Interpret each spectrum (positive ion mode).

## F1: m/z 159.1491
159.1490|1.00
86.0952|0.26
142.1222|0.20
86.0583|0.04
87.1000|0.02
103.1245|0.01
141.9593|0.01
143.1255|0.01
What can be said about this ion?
Likely formula C8H18N2O ([M+H]+, ion C8H19N2O+). This scan alone may not settle the call. Retention time: 0.5 min.
Assigned peaks: 159.1490 C8H19N2O+ precursor | 142.1222 C8H16NO+ loss of NH3 | 86.0952 C5H12N+ loss of C3H7NO
Structure candidates for C8H18N2O [M+H]+, most likely first: 16% C3:0 Cadaverine, CCC(=O)NCCCCCN | 84% other

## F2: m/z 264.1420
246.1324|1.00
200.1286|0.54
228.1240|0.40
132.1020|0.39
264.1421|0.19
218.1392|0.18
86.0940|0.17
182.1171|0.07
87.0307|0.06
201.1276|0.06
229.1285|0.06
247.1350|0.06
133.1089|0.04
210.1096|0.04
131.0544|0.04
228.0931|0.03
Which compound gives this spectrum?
Likely formula C11H21NO6 ([M+H]+, ion C11H22NO6+). Retention time: 0.6 min.
Assigned peaks: 264.1421 C11H22NO6+ precursor | 246.1324 C11H20NO5+ loss of H2O | 218.1392 C10H20NO4+ loss of CH2O2 | 200.1286 C10H18NO3+ loss of CH2O2 + H2O | 182.1171 C10H16NO2+ loss of CH6O4 | 132.1020 C6H14NO2+

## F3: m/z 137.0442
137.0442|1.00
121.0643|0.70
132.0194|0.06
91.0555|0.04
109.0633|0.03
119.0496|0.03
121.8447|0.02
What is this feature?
Best ion formula, uncertain: C4H9O5+. This scan alone may not settle the call. Retention time: 0.6 min.

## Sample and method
Sample origin: Homo sapiens
Instrument: maXis impact HD
Extract: 90% ethanol-water
Material: stool (fecal swab)
Method: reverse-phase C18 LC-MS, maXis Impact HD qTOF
Data set: American Gut Phase 1 - Metabolomics
Keywords: human, stool, fecal, metabolome
